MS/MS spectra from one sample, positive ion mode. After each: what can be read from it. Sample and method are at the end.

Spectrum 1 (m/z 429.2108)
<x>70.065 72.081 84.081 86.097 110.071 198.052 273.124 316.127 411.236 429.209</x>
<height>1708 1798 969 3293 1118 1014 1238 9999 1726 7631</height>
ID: Main product ions: 316.127 C14H19N3NaO4+, 86.097 C5H12N+. Likely formula C20H30N4O5 ([M+Na]+, ion C20H30N4NaO5+). It comes off at 184 s.
Chance of each structure for C20H30N4O5 [M+Na]+: 7% CC(C)CC(NC(=O)CNC(=O)C(Cc1ccccc1)NC(=O)C(C)N)C(=O)O (in silico); 6% CCC(C)C(NC(=O)CNC(=O)C(Cc1ccccc1)NC(=O)C(C)N)C(=O)O (in silico); 87% something else

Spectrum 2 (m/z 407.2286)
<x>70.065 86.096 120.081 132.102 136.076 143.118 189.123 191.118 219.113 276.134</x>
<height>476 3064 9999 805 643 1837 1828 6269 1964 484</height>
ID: Peaks explained: 219.113 C12H15N2O2+, 191.118 C11H15N2O+, 189.123 C8H17N2O3+, 143.118 C7H15N2O+, 120.081 C8H10N+, 86.096 C5H12N+. Likely formula C20H30N4O5 ([M+H]+, ion C20H31N4O5+). It comes off at 185 s.
Chance of each structure for C20H30N4O5 [M+H]+: 10% CCC(C)C(NC(=O)CNC(=O)C(Cc1ccccc1)NC(=O)C(C)N)C(=O)O (in silico); 3% CC(C)CC(NC(=O)CNC(=O)C(Cc1ccccc1)NC(=O)C(C)N)C(=O)O (in silico); 87% something else

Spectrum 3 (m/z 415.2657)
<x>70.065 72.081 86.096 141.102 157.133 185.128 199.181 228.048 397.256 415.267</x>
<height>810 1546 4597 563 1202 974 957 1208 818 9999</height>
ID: Precursor loses H2O to 397.256. Ranked ion formulas (unconfirmed): C18H35N6O5+ (score 0.84, explains 93%). If right, neutral C18H34N6O5, [M+H]+. Under C18H35N6O5+: peaks explained: 185.128 C9H17N2O2+, 157.133 C8H17N2O+, 86.096 C5H12N+, 72.081 C4H10N+. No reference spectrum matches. It comes off at 187 s.

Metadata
Source: Homo sapiens
Instrument: Q Exactive
Preparation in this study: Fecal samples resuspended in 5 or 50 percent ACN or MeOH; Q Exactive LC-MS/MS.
Extract: 50% methanol
Material: feces
Title: Fecal characterization test dataset
Accession: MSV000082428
